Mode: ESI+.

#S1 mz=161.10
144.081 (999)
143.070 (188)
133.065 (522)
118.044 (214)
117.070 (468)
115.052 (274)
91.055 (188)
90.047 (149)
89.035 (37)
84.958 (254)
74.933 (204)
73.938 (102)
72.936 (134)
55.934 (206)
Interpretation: Likely inorganic or metal-containing ion. A better scan would help confirm this. Estimated probability 0.78. RT 4.7 min.

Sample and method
Mass spectrometer: ABI Sciex 5600 TripleTOF
Study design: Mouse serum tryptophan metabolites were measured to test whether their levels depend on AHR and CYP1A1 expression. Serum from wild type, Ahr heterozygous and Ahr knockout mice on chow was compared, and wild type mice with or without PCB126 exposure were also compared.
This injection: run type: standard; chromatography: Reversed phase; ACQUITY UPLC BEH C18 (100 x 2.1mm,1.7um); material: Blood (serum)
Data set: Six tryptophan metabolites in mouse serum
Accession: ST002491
